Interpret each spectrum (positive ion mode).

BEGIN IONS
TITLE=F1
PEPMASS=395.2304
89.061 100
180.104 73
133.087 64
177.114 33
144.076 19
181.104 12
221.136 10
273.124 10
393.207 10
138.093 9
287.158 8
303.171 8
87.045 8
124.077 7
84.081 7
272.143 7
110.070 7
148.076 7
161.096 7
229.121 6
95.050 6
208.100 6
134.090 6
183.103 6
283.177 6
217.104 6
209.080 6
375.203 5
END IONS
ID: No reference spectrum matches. No confident formula. Fragments with one fitting formula: 89.061 C4H9O2+, 87.045 C4H7O2+, 84.081 C5H10N+. Elutes at 4.2 min.

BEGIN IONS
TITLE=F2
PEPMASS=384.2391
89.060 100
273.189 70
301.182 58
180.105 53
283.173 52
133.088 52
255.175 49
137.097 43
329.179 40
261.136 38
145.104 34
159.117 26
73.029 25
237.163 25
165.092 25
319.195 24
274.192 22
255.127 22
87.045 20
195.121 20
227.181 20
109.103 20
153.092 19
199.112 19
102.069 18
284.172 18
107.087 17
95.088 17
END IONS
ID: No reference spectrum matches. Tentative formulas, best first: C20H34NO6+, score 0.29. Fragments with one fitting formula: 109.103 C8H13+, 107.087 C8H11+, 89.060 C4H9O2+, 87.045 C4H7O2+, 73.029 C3H5O2+. Elutes at 4.2 min.

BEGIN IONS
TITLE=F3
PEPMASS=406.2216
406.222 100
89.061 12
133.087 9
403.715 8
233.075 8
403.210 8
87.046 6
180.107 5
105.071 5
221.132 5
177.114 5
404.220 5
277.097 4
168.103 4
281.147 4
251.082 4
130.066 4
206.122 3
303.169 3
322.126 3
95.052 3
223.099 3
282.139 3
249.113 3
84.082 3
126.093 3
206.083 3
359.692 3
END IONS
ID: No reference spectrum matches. No confident formula. Fragments with one fitting formula: 130.066 C9H8N+, 105.071 C8H9+, 89.061 C4H9O2+, 87.046 C4H7O2+, 84.082 C5H10N+. Elutes at 4.2 min.

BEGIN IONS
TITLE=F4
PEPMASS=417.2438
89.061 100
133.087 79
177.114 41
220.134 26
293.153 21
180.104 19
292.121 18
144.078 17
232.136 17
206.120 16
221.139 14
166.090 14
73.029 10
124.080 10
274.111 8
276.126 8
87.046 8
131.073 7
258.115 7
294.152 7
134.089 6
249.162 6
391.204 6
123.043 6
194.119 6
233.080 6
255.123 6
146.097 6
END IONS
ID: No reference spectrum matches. Tentative formulas, best first: C23H33N2O5+, score 0.10. Fragments with one fitting formula: 89.061 C4H9O2+, 87.046 C4H7O2+, 73.029 C3H5O2+. Elutes at 4.2 min.

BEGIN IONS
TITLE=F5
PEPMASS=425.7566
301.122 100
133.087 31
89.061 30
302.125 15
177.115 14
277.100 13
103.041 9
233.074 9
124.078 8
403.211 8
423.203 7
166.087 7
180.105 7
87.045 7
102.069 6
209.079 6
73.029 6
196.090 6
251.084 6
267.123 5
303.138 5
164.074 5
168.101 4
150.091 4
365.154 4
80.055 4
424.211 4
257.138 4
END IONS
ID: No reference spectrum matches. No confident formula. Fragments with one fitting formula: 89.061 C4H9O2+, 87.045 C4H7O2+, 73.029 C3H5O2+. Elutes at 4.3 min.

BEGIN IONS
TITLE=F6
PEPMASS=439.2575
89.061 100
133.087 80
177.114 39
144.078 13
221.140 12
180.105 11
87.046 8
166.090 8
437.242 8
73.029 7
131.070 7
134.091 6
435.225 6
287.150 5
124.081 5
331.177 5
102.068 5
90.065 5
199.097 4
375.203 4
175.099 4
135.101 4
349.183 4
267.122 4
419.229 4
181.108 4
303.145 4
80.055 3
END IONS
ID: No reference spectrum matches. No confident formula. Fragments with one fitting formula: 89.061 C4H9O2+, 87.046 C4H7O2+, 73.029 C3H5O2+. Elutes at 4.3 min.

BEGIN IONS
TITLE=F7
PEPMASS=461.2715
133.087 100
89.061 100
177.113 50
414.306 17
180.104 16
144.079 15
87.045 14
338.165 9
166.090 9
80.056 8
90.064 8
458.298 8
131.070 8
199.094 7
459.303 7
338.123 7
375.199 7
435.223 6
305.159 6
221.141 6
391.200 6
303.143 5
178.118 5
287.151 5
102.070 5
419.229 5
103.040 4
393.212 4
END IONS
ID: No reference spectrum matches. Tentative formulas, best first: C22H41N2O6S+, score 0.11. Fragments with one fitting formula: 89.061 C4H9O2+, 87.045 C4H7O2+. Elutes at 4.3 min.

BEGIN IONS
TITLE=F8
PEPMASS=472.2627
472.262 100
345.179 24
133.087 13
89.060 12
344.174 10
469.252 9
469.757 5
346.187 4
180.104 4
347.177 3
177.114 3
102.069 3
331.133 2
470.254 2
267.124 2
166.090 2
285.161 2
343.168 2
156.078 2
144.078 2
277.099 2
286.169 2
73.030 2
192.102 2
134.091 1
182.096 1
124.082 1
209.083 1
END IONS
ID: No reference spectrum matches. Tentative formulas, best first: C20H44NO7P2+, score 0.22. Fragments with one fitting formula: 89.060 C4H9O2+, 73.030 C3H5O2+. Elutes at 4.4 min.

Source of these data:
Organism or sample type: Homo sapiens
Instrument: maXis
Extract: 90% ethanol, resuspended in 50% methanol
Method: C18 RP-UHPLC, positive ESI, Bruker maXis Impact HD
Material: feces (swab extract)
Dataset: feeding study
Keywords: human, fecal, swab wash test
